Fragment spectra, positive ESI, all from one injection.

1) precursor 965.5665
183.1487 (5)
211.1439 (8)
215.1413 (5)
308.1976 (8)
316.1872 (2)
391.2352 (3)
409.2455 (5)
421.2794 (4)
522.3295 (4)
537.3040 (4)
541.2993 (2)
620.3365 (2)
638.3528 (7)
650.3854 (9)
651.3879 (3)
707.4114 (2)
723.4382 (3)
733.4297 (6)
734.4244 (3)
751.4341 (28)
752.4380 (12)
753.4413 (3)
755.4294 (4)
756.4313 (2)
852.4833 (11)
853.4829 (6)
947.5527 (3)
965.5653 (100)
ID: C45H77N10O13+; most likely C45H76N10O13 as [M+H]+. No structure assigned. Class: Polypeptides. It comes off at 250 s.
Candidates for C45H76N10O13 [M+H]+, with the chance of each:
  CCC(C)C(N)C(=O)N1CCCC1C(=O)N1CCCC1C(=O)NC(CC(C)C)C(=O)NC(C(=O)NC(CCC(N)=O)C(=O)NC(C(=O)N1CCCC1C(=O)NC(C(=O)O)C(C)C)C(C)O)C(C)O 0.51
  other 0.49
Peak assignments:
  183.1487 C10H19N2O+
  211.1439 C11H19N2O2+
  215.1413 C13H17N3+•
  308.1976 C16H26N3O3+
  853.4829 C43H65N8O10+
  947.5527 C45H75N10O12+ (loss of H2O)
  965.5653 precursor

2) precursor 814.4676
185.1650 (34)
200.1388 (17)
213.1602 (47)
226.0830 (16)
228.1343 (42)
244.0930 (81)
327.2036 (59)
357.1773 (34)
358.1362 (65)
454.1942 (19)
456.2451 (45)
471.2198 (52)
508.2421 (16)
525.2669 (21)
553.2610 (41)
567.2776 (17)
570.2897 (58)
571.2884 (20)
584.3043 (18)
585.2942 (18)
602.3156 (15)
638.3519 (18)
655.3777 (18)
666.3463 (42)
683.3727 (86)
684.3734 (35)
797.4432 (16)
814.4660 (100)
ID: Best ion formula, uncertain: C36H64N9O12+. It comes off at 251 s.
Peak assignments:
  185.1650 C10H21N2O+
  200.1388 C9H18N3O2+
  213.1602 C11H21N2O2+
  228.1343 C10H18N3O3+
  553.2610 C24H37N6O9+
  571.2884 C27H43N2O11+
  585.2942 C21H43N7O12+•
  797.4432 C36H61N8O12+ (loss of NH3)
  814.4660 precursor

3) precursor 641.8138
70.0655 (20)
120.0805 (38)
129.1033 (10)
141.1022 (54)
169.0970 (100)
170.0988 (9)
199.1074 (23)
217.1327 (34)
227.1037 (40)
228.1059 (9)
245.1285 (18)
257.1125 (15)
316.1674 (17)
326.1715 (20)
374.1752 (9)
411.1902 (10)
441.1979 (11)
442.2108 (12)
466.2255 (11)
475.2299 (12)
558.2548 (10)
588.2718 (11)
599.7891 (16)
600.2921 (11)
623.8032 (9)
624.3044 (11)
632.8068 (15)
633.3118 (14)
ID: By mass alone: 169.0970 C8H13N2O2+, 141.1022 C7H13N2O+, 120.0805 C8H10N+, 70.0655 C4H8N+. Often a marker: 120.0805 (phenylalanine immonium), 70.0655 (proline immonium); isomers are possible. It comes off at 251 s.

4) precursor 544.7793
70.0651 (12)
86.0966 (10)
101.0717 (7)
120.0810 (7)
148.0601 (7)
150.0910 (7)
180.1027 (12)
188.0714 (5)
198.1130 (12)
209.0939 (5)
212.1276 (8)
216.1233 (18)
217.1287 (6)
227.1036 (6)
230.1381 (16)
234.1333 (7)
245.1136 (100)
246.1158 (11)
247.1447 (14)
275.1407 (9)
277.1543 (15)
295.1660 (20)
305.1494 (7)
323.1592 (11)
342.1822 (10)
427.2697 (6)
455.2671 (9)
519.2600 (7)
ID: By mass alone: 120.0810 C8H10N+, 86.0966 C5H12N+, 70.0651 C4H8N+. It comes off at 253 s.

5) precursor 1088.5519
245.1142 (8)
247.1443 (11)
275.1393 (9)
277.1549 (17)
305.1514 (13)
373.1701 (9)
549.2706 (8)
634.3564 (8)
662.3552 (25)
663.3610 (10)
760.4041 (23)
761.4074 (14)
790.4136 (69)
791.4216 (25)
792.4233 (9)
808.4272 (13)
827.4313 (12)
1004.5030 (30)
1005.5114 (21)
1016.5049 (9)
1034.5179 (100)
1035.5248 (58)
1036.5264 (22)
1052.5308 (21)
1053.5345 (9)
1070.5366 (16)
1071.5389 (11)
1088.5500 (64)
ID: Neutral losses: H2O to 1070.5366, 2 H2O to 1052.5308, 3 H2O to 1034.5179. It comes off at 254 s.

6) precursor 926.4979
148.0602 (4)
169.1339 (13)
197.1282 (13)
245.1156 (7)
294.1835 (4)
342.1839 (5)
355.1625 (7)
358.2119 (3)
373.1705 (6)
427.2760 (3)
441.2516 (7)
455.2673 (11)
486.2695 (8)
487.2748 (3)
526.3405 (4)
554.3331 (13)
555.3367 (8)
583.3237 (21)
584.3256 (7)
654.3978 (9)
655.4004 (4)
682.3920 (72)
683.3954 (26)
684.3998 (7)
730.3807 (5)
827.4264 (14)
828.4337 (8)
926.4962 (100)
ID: [M+H]+ of C45H67N9O12; a weak lead is CCC(C)C(NC(=O)C(Cc1ccccc1)NC(=O)C1CCCN1C(=O)C1CCCN1C(=O)C(N)C(C)C)C(=O)NC(CCC(N)=O)C(=O)N1CCCC1C(=O)NC(CCC(=O)O)C(=O)O or something close to it. It comes off at 255 s.
Peak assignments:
  148.0602 C5H10NO4+
  169.1339 C9H17N2O+
  197.1282 C10H17N2O2+
  358.2119 C20H28N3O3+
  827.4264 C40H59N8O11+ (loss of C5H9NO)
  828.4337 C40H60N8O11+•
  926.4962 precursor

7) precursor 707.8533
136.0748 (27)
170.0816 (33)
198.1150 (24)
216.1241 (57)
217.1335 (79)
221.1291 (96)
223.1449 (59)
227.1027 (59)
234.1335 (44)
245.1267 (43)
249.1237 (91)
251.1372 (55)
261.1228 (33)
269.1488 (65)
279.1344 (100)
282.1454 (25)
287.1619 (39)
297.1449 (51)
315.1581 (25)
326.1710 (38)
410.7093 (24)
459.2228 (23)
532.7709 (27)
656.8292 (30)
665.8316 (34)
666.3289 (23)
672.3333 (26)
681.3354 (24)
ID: By mass alone: 170.0816 C8H12NO3+. It comes off at 256 s.

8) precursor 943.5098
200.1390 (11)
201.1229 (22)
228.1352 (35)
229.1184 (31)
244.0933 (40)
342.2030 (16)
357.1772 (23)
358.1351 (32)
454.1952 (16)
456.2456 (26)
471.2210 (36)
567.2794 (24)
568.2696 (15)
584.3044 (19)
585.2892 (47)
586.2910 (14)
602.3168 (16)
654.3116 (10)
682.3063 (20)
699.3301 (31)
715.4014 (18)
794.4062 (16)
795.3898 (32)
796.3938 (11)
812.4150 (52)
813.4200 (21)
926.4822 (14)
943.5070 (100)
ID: Best ion formula, uncertain: C41H71N10O15+. It comes off at 257 s.
Peak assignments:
  200.1390 C9H18N3O2+
  201.1229 C9H17N2O3+
  229.1184 C10H17N2O4+
  926.4822 C41H68N9O15+ (loss of NH3)
  943.5070 precursor

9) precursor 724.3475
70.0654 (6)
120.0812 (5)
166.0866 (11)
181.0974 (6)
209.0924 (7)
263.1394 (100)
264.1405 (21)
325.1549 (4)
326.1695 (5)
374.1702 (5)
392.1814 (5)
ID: By mass alone: 166.0866 C9H12NO2+, 70.0654 C4H8N+. It comes off at 257 s.

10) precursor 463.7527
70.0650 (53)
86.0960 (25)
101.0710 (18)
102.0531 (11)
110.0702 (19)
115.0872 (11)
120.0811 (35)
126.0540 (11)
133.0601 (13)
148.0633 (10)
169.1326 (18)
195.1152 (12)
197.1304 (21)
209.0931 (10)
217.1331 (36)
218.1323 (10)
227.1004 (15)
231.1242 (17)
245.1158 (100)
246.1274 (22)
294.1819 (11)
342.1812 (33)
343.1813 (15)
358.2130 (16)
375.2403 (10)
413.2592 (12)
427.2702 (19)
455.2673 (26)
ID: By mass alone: 120.0811 C8H10N+, 115.0872 C5H11N2O+, 101.0710 C4H9N2O+, 86.0960 C5H12N+, 70.0650 C4H8N+. Often a marker: 120.0811 (phenylalanine immonium), 86.0960 (leucine or isoleucine immonium), 70.0650 (proline immonium); isomers are possible. It comes off at 258 s.

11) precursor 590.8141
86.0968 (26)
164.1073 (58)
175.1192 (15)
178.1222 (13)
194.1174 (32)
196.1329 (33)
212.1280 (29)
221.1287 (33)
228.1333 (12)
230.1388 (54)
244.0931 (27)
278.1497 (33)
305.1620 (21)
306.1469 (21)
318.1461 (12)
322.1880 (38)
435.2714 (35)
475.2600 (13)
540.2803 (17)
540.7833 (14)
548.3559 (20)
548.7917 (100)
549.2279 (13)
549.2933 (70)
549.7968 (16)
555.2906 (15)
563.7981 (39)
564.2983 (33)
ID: By mass alone: 164.1073 C10H14NO+, 86.0968 C5H12N+. Often a marker: 86.0968 (leucine or isoleucine immonium); isomers are possible. It comes off at 258 s.

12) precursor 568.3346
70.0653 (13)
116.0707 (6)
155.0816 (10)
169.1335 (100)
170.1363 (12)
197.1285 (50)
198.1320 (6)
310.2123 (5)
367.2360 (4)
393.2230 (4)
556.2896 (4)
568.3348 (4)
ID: By mass alone: 169.1335 C9H17N2O+, 155.0816 C7H11N2O2+, 116.0707 C5H10NO2+, 70.0653 C4H8N+. Tentative formulas, best first: C27H46N5O8+ 0.10. It comes off at 258 s.

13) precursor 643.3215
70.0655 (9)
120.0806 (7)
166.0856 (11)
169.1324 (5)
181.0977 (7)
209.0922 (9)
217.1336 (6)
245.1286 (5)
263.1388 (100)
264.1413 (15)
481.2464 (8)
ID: By mass alone: 120.0806 C8H10N+, 70.0655 C4H8N+. It comes off at 259 s.

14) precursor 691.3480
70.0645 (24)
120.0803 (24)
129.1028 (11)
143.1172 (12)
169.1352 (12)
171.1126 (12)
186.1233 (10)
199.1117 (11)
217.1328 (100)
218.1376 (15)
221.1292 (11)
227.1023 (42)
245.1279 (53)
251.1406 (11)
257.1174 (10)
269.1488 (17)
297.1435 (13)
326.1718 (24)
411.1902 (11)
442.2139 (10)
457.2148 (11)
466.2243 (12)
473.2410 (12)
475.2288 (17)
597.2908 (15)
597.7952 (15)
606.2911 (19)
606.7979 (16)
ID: By mass alone: 171.1126 C8H15N2O2+, 129.1028 C6H13N2O+, 120.0803 C8H10N+, 70.0645 C4H8N+. Often a marker: 120.0803 (phenylalanine immonium), 70.0645 (proline immonium); isomers are possible. It comes off at 259 s.

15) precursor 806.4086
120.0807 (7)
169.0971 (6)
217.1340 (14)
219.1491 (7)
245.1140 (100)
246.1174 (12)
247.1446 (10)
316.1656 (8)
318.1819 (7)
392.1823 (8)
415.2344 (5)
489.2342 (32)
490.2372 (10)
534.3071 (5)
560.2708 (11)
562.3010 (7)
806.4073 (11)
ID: [M+H]+ of C41H55N7O10; a weak lead is CC(NC(=O)C(NC(=O)C(N)Cc1ccccc1)C(C)C)C(=O)N1CCCC1C(=O)NC(Cc1ccccc1)C(=O)N1CCCC1C(=O)NC(CCC(=O)O)C(=O)O or something close to it. Class: Carboxylic acids and derivatives. It comes off at 260 s.
Candidates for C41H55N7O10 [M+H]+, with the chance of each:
  CC(NC(=O)C(NC(=O)C(N)Cc1ccccc1)C(C)C)C(=O)N1CCCC1C(=O)NC(Cc1ccccc1)C(=O)N1CCCC1C(=O)NC(CCC(=O)O)C(=O)O 0.60
  other 0.40
Peak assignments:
  120.0807 C8H10N+
  169.0971 C8H13N2O2+
  217.1340 C13H17N2O+
  219.1491 C13H19N2O+
  247.1446 C14H19N2O2+
  316.1656 C17H22N3O3+
  318.1819 C17H24N3O3+
  415.2344 C22H31N4O4+
  489.2342 C24H33N4O7+
  560.2708 C27H38N5O8+
  806.4073 precursor

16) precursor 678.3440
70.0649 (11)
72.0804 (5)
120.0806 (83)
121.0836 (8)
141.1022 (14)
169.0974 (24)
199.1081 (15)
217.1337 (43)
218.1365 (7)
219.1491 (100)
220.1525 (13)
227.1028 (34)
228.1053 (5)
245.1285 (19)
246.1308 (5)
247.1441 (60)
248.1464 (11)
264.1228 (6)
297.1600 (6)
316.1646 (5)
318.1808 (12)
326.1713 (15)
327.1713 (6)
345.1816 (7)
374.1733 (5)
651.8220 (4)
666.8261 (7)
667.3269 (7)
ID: By mass alone: 169.0974 C8H13N2O2+, 141.1022 C7H13N2O+, 120.0806 C8H10N+, 72.0804 C4H10N+, 70.0649 C4H8N+. Often a marker: 120.0806 (phenylalanine immonium); isomers are possible. It comes off at 261 s.

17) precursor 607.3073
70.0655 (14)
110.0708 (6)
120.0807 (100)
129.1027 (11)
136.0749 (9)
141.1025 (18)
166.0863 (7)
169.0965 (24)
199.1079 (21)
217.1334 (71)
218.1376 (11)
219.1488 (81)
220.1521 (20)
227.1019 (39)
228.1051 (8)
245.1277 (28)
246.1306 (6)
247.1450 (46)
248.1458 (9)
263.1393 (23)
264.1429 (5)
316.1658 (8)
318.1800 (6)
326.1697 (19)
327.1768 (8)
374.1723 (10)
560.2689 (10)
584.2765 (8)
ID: By mass alone: 141.1025 C7H13N2O+, 129.1027 C6H13N2O+, 120.0807 C8H10N+, 110.0708 C5H8N3+, 70.0655 C4H8N+. Often a marker: 120.0807 (phenylalanine immonium); isomers are possible. It comes off at 262 s.

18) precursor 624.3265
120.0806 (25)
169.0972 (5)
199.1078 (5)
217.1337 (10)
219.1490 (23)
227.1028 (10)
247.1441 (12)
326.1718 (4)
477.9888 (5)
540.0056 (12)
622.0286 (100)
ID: By mass alone: 169.0972 C8H13N2O2+, 120.0806 C8H10N+. Often a marker: 120.0806 (phenylalanine immonium); isomers are possible. It comes off at 263 s.

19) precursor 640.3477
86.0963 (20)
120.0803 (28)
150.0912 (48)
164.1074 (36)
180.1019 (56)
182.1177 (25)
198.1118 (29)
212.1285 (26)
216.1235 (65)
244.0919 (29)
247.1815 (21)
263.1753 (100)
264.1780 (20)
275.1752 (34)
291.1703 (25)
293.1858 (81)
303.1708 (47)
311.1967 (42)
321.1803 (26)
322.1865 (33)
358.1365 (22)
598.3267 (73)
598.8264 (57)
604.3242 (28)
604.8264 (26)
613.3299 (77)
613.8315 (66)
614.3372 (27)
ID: Neutral losses: 2 H2O to 604.3242. By mass alone: 164.1074 C10H14NO+, 150.0912 C9H12NO+, 120.0803 C8H10N+, 86.0963 C5H12N+. Often a marker: 120.0803 (phenylalanine immonium), 86.0963 (leucine or isoleucine immonium); isomers are possible. It comes off at 263 s.

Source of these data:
Source given for the study: food metagenome
Instrument: maXis
Material: food and beverage
Extract: ethanol
Method: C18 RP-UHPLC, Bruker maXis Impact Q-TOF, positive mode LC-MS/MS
Title: Global Foodomics dataset 3500
Keywords: food
